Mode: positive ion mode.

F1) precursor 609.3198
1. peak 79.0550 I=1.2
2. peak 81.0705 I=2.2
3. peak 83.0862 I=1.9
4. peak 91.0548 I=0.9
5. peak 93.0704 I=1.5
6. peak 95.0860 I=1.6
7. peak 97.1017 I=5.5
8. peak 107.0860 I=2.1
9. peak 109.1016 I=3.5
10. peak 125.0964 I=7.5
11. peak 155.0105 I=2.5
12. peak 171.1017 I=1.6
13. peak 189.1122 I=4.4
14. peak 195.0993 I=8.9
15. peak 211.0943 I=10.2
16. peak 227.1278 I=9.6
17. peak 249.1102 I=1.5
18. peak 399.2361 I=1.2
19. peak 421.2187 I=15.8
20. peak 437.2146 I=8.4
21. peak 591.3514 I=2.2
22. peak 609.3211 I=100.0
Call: By mass alone: 171.1017 C9H15O3+, 125.0964 C8H13O+, 109.1016 C8H13+, 107.0860 C8H11+, 97.1017 C7H13+, 95.0860 C7H11+, 93.0704 C7H9+, 91.0548 C7H7+, 83.0862 C6H11+, 81.0705 C6H9+, 79.0550 C6H7+. No confident formula. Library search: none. Eluted at 9.0 min.

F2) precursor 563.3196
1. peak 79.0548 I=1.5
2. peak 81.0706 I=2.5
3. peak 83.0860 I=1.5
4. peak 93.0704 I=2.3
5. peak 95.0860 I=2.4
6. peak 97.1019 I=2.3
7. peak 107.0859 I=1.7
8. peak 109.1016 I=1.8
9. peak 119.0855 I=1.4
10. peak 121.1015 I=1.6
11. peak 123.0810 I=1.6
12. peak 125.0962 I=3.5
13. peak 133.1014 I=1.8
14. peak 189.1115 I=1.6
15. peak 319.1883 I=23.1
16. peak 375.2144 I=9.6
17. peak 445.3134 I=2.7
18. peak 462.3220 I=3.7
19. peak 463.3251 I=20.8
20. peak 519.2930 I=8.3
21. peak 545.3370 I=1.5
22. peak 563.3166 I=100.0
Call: By mass alone: 133.1014 C10H13+, 125.0962 C8H13O+, 123.0810 C8H11O+, 121.1015 C9H13+, 119.0855 C9H11+, 109.1016 C8H13+, 107.0859 C8H11+, 97.1019 C7H13+, 95.0860 C7H11+, 93.0704 C7H9+, 83.0860 C6H11+, 81.0706 C6H9+, 79.0548 C6H7+. No confident formula. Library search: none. Eluted at 8.9 min.

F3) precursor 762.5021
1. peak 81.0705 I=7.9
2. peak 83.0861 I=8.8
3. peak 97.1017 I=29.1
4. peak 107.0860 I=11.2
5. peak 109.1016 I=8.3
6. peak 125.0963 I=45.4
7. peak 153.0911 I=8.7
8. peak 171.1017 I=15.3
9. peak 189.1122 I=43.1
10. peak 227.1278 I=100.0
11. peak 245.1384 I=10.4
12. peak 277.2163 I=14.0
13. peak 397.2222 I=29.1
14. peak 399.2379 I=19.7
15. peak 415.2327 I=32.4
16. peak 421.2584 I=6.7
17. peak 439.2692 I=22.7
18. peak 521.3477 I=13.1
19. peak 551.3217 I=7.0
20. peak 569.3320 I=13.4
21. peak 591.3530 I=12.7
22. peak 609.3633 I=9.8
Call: C39H72NO13+; most likely C39H68O13 as [M+NH4]+. No structure assigned. Eluted at 9.0 min.
Fragment ions: m/z 81.0705 C6H9+; m/z 83.0861 C6H11+; m/z 97.1017 C7H13+; m/z 107.0860 C8H11+; m/z 109.1016 C8H13+; m/z 125.0963 C8H13O+; m/z 153.0911 C9H13O2+; m/z 171.1017 C9H15O3+; m/z 189.1122 C9H17O4+; m/z 227.1278 C12H19O4+; m/z 245.1384 C12H21O5+; m/z 277.2163 C18H29O2+; m/z 397.2222 C21H33O7+; m/z 399.2379 C21H35O7+; m/z 415.2327 C21H35O8+; m/z 439.2692 C24H39O7+

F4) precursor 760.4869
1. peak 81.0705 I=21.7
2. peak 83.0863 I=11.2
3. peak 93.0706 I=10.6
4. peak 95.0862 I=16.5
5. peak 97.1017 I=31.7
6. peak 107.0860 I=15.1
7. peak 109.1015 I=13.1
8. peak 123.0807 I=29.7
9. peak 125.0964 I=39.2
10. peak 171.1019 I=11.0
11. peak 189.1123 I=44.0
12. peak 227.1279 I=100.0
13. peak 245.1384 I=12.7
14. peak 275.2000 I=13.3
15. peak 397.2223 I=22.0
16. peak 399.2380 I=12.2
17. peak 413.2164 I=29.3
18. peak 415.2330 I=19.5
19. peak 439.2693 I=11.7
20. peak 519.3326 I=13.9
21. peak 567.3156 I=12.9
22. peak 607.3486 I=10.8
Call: By mass alone: 171.1019 C9H15O3+, 125.0964 C8H13O+, 123.0807 C8H11O+, 109.1015 C8H13+, 107.0860 C8H11+, 97.1017 C7H13+, 95.0862 C7H11+, 93.0706 C7H9+, 83.0863 C6H11+, 81.0705 C6H9+. No confident formula. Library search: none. Eluted at 8.9 min.

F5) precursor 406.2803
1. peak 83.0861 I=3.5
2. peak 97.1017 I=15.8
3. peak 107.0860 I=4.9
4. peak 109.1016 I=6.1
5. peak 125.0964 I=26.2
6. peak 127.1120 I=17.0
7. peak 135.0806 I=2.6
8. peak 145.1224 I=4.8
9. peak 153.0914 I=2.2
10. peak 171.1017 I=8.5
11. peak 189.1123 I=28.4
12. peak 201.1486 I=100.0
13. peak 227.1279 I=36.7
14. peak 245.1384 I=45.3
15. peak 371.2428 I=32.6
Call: Ion formula probably C20H40NO7+. Eluted at 8.8 min.
Fragment ions: m/z 97.1017 C7H13+; m/z 107.0860 C8H11+; m/z 109.1016 C8H13+; m/z 125.0964 C8H13O+; m/z 127.1120 C8H15O+; m/z 145.1224 C8H17O2+; m/z 171.1017 C9H15O3+; m/z 189.1123 C9H17O4+; m/z 201.1486 C11H21O3+; m/z 245.1384 C12H21O5+; m/z 371.2428 C20H35O6+

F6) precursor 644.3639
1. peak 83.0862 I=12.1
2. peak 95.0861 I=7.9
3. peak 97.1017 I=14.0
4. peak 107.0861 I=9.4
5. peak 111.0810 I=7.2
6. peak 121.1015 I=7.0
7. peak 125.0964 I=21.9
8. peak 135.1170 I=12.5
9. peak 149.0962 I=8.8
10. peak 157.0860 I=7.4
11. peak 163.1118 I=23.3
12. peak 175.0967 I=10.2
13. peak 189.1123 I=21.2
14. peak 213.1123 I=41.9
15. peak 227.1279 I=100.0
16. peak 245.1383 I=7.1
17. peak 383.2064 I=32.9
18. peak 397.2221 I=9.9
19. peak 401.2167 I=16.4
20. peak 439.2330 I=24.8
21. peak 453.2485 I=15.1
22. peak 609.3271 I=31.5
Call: Precursor loses H2O + NH3 to 609.3271. Tentative formulas, best first: C32H54NO12+ 0.71. If right, neutral C32H50O12, [M+NH4]+. Assuming C32H54NO12+: fragment formulas: 609.3271 C32H49O11+, 453.2485 C24H37O8+, 439.2330 C23H35O8+, 401.2167 C20H33O8+, 397.2221 C21H33O7+, 383.2064 C20H31O7+, 245.1383 C12H21O5+, 227.1279 C12H19O4+, 213.1123 C11H17O4+, 189.1123 C9H17O4+, 175.0967 C8H15O4+, 163.1118 C11H15O+, 157.0860 C8H13O3+, 149.0962 C10H13O+, 135.1170 C10H15+, 125.0964 C8H13O+, 121.1015 C9H13+, 111.0810 C7H11O+, 107.0861 C8H11+, 97.1017 C7H13+, 95.0861 C7H11+, 83.0862 C6H11+. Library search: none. Eluted at 8.8 min.

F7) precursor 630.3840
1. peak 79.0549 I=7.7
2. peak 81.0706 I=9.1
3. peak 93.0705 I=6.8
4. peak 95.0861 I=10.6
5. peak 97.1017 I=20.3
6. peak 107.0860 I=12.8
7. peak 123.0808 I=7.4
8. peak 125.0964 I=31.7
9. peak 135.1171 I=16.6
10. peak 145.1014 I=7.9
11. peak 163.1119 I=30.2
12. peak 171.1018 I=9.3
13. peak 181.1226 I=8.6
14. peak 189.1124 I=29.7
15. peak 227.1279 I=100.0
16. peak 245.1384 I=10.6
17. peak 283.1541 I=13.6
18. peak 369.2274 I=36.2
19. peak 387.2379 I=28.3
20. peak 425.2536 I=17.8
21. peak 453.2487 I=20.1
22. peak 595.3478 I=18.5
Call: C32H56NO11+; most likely C32H52O11 as [M+NH4]+. No structure assigned. Eluted at 8.9 min.
Fragment ions: m/z 79.0549 C6H7+; m/z 81.0706 C6H9+; m/z 93.0705 C7H9+; m/z 95.0861 C7H11+; m/z 97.1017 C7H13+; m/z 107.0860 C8H11+; m/z 123.0808 C8H11O+; m/z 125.0964 C8H13O+; m/z 135.1171 C10H15+; m/z 145.1014 C11H13+; m/z 163.1119 C11H15O+; m/z 171.1018 C9H15O3+; m/z 181.1226 C11H17O2+; m/z 189.1124 C9H17O4+; m/z 227.1279 C12H19O4+; m/z 245.1384 C12H21O5+; m/z 283.1541 C15H23O5+; m/z 369.2274 C20H33O6+; m/z 387.2379 C20H35O7+; m/z 425.2536 C23H37O7+; m/z 453.2487 C24H37O8+; m/z 595.3478 C32H51O10+

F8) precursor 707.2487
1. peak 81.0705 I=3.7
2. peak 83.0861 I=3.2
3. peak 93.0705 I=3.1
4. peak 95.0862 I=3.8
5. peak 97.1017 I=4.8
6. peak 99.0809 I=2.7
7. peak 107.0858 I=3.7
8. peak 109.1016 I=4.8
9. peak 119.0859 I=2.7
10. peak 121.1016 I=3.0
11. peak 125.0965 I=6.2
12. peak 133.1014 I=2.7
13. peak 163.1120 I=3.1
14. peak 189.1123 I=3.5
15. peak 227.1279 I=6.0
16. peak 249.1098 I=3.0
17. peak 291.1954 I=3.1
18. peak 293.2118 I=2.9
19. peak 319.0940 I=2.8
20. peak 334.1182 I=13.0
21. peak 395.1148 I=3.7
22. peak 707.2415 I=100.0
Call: By mass alone: 163.1120 C11H15O+, 133.1014 C10H13+, 125.0965 C8H13O+, 121.1016 C9H13+, 119.0859 C9H11+, 109.1016 C8H13+, 107.0858 C8H11+, 99.0809 C6H11O+, 97.1017 C7H13+, 95.0862 C7H11+, 93.0705 C7H9+, 83.0861 C6H11+, 81.0705 C6H9+. No confident formula. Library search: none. Eluted at 8.8 min.

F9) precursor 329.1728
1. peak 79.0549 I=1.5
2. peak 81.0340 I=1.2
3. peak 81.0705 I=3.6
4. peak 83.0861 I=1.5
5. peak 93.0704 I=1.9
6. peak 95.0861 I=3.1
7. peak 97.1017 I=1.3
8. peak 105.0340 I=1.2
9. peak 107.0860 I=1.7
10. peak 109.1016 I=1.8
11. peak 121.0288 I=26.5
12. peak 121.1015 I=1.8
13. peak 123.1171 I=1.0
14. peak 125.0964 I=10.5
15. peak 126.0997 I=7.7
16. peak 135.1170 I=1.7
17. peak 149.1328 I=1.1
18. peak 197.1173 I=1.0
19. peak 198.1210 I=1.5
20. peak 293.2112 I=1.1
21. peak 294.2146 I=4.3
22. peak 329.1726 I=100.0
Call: Ion formula probably C18H26NaO4+. Eluted at 8.9 min.
Fragment ions: m/z 79.0549 C6H7+; m/z 81.0340 C5H5O+; m/z 81.0705 C6H9+; m/z 83.0861 C6H11+; m/z 93.0704 C7H9+; m/z 95.0861 C7H11+; m/z 97.1017 C7H13+; m/z 105.0340 C7H5O+; m/z 107.0860 C8H11+; m/z 109.1016 C8H13+; m/z 121.0288 C7H5O2+; m/z 121.1015 C9H13+; m/z 125.0964 C8H13O+; m/z 135.1170 C10H15+; m/z 329.1726 precursor

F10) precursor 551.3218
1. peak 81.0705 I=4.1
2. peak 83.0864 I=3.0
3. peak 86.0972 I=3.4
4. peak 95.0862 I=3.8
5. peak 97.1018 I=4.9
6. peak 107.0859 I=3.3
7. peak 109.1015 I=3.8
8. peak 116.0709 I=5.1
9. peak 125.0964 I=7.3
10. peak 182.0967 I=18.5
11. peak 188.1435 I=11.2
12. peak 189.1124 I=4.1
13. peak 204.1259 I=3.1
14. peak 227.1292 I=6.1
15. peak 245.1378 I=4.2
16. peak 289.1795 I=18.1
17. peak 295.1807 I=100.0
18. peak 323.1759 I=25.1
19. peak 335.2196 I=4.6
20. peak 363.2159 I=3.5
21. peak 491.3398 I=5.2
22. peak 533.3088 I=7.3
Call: By mass alone: 125.0964 C8H13O+, 116.0709 C5H10NO2+. No confident formula. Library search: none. Eluted at 8.7 min.

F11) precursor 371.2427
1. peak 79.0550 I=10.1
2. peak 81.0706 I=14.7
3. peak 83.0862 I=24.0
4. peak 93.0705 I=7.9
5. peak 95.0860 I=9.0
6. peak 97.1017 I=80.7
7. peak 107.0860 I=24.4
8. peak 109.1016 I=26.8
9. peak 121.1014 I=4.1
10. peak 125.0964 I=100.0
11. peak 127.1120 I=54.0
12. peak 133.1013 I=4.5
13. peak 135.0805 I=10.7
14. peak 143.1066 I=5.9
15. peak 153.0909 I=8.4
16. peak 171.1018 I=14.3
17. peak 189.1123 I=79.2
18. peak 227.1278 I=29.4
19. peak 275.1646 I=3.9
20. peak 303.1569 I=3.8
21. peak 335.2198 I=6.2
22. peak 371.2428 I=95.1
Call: C20H35O6+; most likely C20H34O6 as [M+H]+. No structure assigned. Eluted at 8.8 min.
Fragment ions: m/z 79.0550 C6H7+; m/z 81.0706 C6H9+; m/z 83.0862 C6H11+; m/z 93.0705 C7H9+; m/z 95.0860 C7H11+; m/z 97.1017 C7H13+; m/z 107.0860 C8H11+; m/z 109.1016 C8H13+; m/z 121.1014 C9H13+; m/z 125.0964 C8H13O+; m/z 127.1120 C8H15O+; m/z 133.1013 C10H13+; m/z 135.0805 C9H11O+; m/z 143.1066 C8H15O2+; m/z 153.0909 C9H13O2+; m/z 171.1018 C9H15O3+; m/z 189.1123 C9H17O4+; m/z 227.1278 C12H19O4+; m/z 371.2428 precursor

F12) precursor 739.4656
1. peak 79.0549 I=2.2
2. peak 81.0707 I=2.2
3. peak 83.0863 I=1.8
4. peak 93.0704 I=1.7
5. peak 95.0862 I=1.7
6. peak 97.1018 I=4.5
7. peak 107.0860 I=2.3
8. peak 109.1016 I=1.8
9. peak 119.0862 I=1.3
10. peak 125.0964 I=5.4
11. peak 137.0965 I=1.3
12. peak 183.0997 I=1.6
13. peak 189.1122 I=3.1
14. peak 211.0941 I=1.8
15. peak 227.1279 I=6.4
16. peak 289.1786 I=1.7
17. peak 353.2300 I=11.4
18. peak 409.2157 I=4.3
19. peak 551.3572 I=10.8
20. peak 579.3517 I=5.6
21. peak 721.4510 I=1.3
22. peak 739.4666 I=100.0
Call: By mass alone: 137.0965 C9H13O+, 125.0964 C8H13O+, 119.0862 C9H11+, 109.1016 C8H13+, 107.0860 C8H11+, 97.1018 C7H13+, 95.0862 C7H11+, 93.0704 C7H9+, 83.0863 C6H11+, 81.0707 C6H9+, 79.0549 C6H7+. No confident formula. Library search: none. Eluted at 8.9 min.

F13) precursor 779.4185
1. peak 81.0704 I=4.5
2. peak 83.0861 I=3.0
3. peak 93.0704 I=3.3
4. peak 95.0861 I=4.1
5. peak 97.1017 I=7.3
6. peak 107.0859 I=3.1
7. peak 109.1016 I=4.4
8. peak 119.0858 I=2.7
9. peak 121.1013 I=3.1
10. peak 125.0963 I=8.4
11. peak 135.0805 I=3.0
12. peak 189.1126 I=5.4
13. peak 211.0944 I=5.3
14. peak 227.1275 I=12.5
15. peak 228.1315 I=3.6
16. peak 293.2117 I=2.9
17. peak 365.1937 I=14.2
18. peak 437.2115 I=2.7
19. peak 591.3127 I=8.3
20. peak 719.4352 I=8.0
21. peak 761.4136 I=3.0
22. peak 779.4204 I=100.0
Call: By mass alone: 135.0805 C9H11O+, 125.0963 C8H13O+, 121.1013 C9H13+, 119.0858 C9H11+, 109.1016 C8H13+, 107.0859 C8H11+, 97.1017 C7H13+, 95.0861 C7H11+, 93.0704 C7H9+, 83.0861 C6H11+, 81.0704 C6H9+. No confident formula. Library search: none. Eluted at 8.9 min.

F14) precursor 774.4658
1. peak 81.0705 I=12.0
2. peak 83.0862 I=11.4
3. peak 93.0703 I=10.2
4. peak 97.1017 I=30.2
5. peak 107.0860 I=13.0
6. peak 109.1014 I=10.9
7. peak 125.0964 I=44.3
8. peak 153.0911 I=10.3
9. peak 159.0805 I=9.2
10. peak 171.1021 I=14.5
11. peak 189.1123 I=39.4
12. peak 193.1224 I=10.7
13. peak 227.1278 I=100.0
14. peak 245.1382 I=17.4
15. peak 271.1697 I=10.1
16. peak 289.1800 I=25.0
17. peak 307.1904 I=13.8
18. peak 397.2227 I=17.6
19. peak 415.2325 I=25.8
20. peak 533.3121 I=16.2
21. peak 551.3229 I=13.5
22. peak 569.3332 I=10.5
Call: By mass alone: 171.1021 C9H15O3+, 125.0964 C8H13O+, 109.1014 C8H13+, 107.0860 C8H11+, 97.1017 C7H13+, 93.0703 C7H9+, 83.0862 C6H11+, 81.0705 C6H9+. No confident formula. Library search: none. Eluted at 8.8 min.

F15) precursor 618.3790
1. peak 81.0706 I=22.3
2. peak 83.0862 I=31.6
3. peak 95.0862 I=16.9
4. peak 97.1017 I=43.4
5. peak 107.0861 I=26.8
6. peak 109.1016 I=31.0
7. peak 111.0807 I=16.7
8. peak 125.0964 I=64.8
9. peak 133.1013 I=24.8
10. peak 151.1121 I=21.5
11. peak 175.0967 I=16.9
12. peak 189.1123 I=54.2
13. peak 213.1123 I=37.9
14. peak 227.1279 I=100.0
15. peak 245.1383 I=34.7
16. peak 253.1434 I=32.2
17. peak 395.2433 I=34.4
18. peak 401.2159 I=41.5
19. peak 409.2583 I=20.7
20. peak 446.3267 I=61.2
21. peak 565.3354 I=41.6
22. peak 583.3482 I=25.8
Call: Tentative formulas, best first: C38H52NO6+ 0.51. Assuming C38H52NO6+: main product ions: 446.3267 C27H44NO4+, 409.2583 C23H37O6+, 395.2433 C22H35O6+, 253.1434 C14H21O4+, 245.1383 C12H21O5+, 227.1279 C12H19O4+, 213.1123 C11H17O4+, 189.1123 C9H17O4+, 175.0967 C8H15O4+, 151.1121 C10H15O+, 133.1013 C10H13+, 125.0964 C8H13O+, 111.0807 C7H11O+, 109.1016 C8H13+, 107.0861 C8H11+, 97.1017 C7H13+, 95.0862 C7H11+, 83.0862 C6H11+, 81.0706 C6H9+. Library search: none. Eluted at 8.9 min.

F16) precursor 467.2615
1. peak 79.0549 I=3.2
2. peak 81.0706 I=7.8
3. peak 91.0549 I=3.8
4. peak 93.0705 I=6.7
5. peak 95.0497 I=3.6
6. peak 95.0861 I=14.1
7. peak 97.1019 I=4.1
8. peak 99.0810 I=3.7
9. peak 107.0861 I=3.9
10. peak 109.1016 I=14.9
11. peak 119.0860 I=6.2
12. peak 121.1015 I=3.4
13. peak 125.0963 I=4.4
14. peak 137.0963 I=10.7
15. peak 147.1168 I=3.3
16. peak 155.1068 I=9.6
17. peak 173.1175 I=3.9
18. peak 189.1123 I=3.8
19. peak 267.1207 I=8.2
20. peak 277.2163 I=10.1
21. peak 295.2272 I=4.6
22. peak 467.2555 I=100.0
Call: By mass alone: 173.1175 C9H17O3+, 155.1068 C9H15O2+, 147.1168 C11H15+, 137.0963 C9H13O+, 125.0963 C8H13O+, 121.1015 C9H13+, 119.0860 C9H11+, 109.1016 C8H13+, 107.0861 C8H11+, 99.0810 C6H11O+, 97.1019 C7H13+, 95.0861 C7H11+, 95.0497 C6H7O+, 93.0705 C7H9+, 91.0549 C7H7+, 81.0706 C6H9+, 79.0549 C6H7+. Tentative formulas, best first: C29H39O3S+ 0.22; C23H40NaO8+ 0.09. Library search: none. Eluted at 8.9 min.

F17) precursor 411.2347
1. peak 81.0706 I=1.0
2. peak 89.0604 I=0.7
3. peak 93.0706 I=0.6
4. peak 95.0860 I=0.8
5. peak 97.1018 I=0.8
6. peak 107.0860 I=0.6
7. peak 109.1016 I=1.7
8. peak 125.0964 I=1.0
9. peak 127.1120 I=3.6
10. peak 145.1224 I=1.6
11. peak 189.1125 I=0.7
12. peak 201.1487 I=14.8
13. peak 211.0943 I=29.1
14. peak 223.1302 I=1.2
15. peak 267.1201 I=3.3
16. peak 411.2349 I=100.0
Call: Ion formula probably C20H36NaO7+. Eluted at 8.8 min.
Fragment ions: m/z 109.1016 C8H13+; m/z 127.1120 C8H15O+; m/z 145.1224 C8H17O2+; m/z 201.1487 C11H21O3+; m/z 211.0943 C9H16NaO4+; m/z 267.1201 C12H20NaO5+; m/z 411.2349 precursor

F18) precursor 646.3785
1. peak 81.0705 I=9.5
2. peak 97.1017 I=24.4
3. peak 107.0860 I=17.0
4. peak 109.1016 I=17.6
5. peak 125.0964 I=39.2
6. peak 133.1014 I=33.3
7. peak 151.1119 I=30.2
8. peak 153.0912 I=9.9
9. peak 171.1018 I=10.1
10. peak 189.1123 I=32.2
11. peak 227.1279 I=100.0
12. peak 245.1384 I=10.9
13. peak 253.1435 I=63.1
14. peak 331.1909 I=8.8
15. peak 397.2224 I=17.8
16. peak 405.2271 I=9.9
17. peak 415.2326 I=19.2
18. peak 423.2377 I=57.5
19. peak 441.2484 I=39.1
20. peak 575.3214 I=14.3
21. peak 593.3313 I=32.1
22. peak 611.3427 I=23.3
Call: Precursor loses H2O + NH3 to 611.3427. By mass alone: 171.1018 C9H15O3+, 151.1119 C10H15O+, 133.1014 C10H13+, 125.0964 C8H13O+, 109.1016 C8H13+, 107.0860 C8H11+, 97.1017 C7H13+, 81.0705 C6H9+. Tentative formulas, best first: C36H56NO7S+ 0.23; C32H56NO12+ 0.19. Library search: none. Eluted at 9.0 min.

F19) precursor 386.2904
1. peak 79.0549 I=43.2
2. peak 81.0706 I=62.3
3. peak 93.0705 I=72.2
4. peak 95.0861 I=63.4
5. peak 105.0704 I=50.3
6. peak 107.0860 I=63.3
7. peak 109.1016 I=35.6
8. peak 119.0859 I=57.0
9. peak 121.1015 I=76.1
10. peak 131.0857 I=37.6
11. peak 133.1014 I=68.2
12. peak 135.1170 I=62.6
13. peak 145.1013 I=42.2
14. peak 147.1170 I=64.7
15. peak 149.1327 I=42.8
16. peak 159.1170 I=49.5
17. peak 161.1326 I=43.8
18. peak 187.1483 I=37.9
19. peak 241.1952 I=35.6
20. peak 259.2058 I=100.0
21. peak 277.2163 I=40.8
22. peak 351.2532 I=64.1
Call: A weak lead: MG 18:3;O, C21H36O5, [M+NH4]+. Eluted at 9.0 min.
Fragment ions: m/z 79.0549 C6H7+; m/z 81.0706 C6H9+; m/z 93.0705 C7H9+; m/z 95.0861 C7H11+; m/z 105.0704 C8H9+; m/z 107.0860 C8H11+; m/z 109.1016 C8H13+; m/z 119.0859 C9H11+; m/z 121.1015 C9H13+; m/z 131.0857 C10H11+; m/z 133.1014 C10H13+; m/z 135.1170 C10H15+; m/z 145.1013 C11H13+; m/z 147.1170 C11H15+; m/z 149.1327 C11H17+; m/z 159.1170 C12H15+; m/z 161.1326 C12H17+; m/z 187.1483 C14H19+; m/z 241.1952 C18H25+; m/z 259.2058 C18H27O+; m/z 277.2163 C18H29O2+; m/z 351.2532 C21H35O4+

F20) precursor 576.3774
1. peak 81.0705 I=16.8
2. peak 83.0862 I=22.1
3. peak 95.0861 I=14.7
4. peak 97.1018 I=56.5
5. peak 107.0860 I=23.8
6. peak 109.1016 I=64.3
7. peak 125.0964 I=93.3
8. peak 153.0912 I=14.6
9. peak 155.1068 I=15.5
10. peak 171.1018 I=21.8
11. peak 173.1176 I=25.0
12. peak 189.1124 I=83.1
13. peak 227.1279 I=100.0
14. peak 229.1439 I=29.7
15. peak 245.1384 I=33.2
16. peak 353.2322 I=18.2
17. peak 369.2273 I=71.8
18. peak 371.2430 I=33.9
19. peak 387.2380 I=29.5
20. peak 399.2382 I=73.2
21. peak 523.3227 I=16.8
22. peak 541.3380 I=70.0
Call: Ion formula probably C29H54NO10+. Eluted at 8.9 min.
Fragment ions: m/z 81.0705 C6H9+; m/z 83.0862 C6H11+; m/z 95.0861 C7H11+; m/z 97.1018 C7H13+; m/z 107.0860 C8H11+; m/z 109.1016 C8H13+; m/z 125.0964 C8H13O+; m/z 153.0912 C9H13O2+; m/z 155.1068 C9H15O2+; m/z 171.1018 C9H15O3+; m/z 173.1176 C9H17O3+; m/z 189.1124 C9H17O4+; m/z 227.1279 C12H19O4+; m/z 229.1439 C12H21O4+; m/z 245.1384 C12H21O5+; m/z 353.2322 C20H33O5+; m/z 369.2273 C20H33O6+; m/z 371.2430 C20H35O6+; m/z 387.2380 C20H35O7+; m/z 399.2382 C21H35O7+; m/z 541.3380 C29H49O9+

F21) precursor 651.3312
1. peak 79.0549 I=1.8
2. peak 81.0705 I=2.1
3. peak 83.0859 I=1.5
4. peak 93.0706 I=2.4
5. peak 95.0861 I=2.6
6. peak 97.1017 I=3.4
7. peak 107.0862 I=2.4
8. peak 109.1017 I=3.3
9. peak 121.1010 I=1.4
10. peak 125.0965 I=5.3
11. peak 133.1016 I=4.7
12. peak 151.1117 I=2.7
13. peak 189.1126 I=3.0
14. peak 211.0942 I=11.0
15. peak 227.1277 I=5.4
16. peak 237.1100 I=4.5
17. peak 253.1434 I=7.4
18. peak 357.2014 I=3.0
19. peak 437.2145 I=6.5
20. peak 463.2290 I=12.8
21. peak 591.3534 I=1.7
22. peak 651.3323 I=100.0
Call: By mass alone: 151.1117 C10H15O+, 133.1016 C10H13+, 125.0965 C8H13O+, 121.1010 C9H13+, 109.1017 C8H13+, 107.0862 C8H11+, 97.1017 C7H13+, 95.0861 C7H11+, 93.0706 C7H9+, 83.0859 C6H11+, 81.0705 C6H9+, 79.0549 C6H7+. No confident formula. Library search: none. Eluted at 9.0 min.

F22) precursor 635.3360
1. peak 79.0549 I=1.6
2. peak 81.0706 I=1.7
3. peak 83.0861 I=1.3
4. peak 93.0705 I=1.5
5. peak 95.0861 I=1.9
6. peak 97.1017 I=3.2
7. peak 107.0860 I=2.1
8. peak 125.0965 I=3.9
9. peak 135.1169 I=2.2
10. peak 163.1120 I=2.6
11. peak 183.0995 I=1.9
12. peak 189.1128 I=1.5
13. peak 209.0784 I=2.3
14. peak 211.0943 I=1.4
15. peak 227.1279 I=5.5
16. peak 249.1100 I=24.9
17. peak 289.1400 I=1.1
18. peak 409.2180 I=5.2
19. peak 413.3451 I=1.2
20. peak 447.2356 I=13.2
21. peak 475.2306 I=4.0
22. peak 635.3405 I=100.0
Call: By mass alone: 163.1120 C11H15O+, 135.1169 C10H15+, 125.0965 C8H13O+, 107.0860 C8H11+, 97.1017 C7H13+, 95.0861 C7H11+, 93.0705 C7H9+, 83.0861 C6H11+, 81.0706 C6H9+, 79.0549 C6H7+. No confident formula. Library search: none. Eluted at 8.9 min.

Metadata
Sample origin: Mus musculus
Mass spectrometer: Q Exactive
Study design: Non-targeted metabolomics of mouse fecal and plasma samples from a prebiotic (inulin) feeding study.
Preparation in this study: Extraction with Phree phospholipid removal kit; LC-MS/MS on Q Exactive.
Run details: extract: Phree phospholipid removal kit; treatment: inulin prebiotic
Project: Plasma and Fecal Samples
